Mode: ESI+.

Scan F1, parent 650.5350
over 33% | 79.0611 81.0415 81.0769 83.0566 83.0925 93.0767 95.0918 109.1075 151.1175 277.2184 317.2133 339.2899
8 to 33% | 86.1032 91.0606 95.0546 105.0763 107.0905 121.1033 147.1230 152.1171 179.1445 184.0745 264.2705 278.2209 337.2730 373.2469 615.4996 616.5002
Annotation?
Mass differences fit H2O + NH3 to 615.4996. Formula: undetermined. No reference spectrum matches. tR 309 s.

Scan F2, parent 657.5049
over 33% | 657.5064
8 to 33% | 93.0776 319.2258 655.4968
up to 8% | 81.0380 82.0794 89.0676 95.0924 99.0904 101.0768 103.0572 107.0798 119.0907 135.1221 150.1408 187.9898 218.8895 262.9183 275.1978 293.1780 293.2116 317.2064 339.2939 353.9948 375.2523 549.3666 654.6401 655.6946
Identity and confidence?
Best ion formula, uncertain: C39H70NaO6+. This spectrum alone may not be enough to confirm it. tR 319 s.

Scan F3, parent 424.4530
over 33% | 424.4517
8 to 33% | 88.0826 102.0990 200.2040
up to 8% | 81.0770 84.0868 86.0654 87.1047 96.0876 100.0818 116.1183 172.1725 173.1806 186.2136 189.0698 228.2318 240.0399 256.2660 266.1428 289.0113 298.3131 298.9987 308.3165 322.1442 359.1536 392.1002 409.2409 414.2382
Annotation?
Formula: undetermined. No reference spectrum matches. tR 323 s.

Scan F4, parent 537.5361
over 33% | 282.2823 [C18H36NO+]
8 to 33% | 264.2722 [C18H34N+] 281.2925 283.2872 299.3076 [C18H39N2O+]
up to 8% | 82.0699 254.2512 265.2744
Identity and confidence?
Best ion formula, uncertain: C34H69N2O2+. (p = 0.63). tR 331 s.
Ranked candidates for C34H68N2O2 [M+H]+: 0.33 N-[2-(hexadecanoylamino)ethyl]hexadecanamide, CCCCCCCCCCCCCCCC(=O)NCCNC(=O)CCCCCCCCCCCCCCC; 0.04 N-(2-aminoethyl)-N-hexadecanoylhexadecanamide, CCCCCCCCCCCCCCCC(=O)N(CCN)C(=O)CCCCCCCCCCCCCCC; 0.63 something else

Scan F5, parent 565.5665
over 33% | 282.2822 [C18H36NO+] 310.3129 [C20H40NO+]
8 to 33% | 283.2831 309.3269 [C20H41N2+] 311.3147 565.5747 [C36H73N2O2+ precursor]
up to 8% | 85.1081 184.0753 278.2907 281.2914 284.2947 327.3390 [C20H43N2O+] 492.5452 547.5264 562.3302
Identity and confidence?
Likely N-[2-(hexadecanoylamino)ethyl]octadecanamide, CCCCCCCCCCCCCCCCCC(=O)NCCNC(=O)CCCCCCCCCCCCCCC or a close isomer (C36H72N2O2, [M+H]+). Class: Fatty Acyls. (p = 0.75). tR 353 s.
Ranked candidates for C36H72N2O2 [M+H]+: 0.75 N-[2-(hexadecanoylamino)ethyl]octadecanamide, CCCCCCCCCCCCCCCCCC(=O)NCCNC(=O)CCCCCCCCCCCCCCC; 0.25 something else

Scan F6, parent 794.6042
over 33% | 184.0775 [C12H10NO+]
8 to 33% | 86.1034 125.0050
up to 8% | 185.0806 794.6088 [C46H85NO7P+ precursor]
What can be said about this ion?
Best ion formula, uncertain: C46H85NO7P+. Class: Glycerophospholipids. (p = 0.63). tR 369 s.

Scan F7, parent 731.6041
over 33% | 184.0775 [C12H10NO+]
8 to 33% | 86.1032 125.0051
Which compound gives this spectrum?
Ion formula C41H84N2O6P+; adduct and structure open. A better scan would help confirm this. (p = 0.98). tR 370 s.

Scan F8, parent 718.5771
over 33% | 184.0773 [C12H10NO+]
8 to 33% | 86.1033 125.0048
up to 8% | 104.1141 185.0786
What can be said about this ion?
C40H81NO7P+; most likely C40H80NO7P as [M+H]+. No structure assigned. Class: Glycerophospholipids. A better scan would help confirm this. (p = 0.85). tR 370 s.

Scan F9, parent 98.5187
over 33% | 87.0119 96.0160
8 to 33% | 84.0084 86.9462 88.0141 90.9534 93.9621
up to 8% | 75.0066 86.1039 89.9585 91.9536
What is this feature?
Formula: undetermined. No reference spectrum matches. tR 396 s.

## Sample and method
Mass spectrometer: impact
Method: aqueous extract, LC-MS positive
Run type: pooled QC
Data set: Leishmania major ear infection Apr 2017
MassIVE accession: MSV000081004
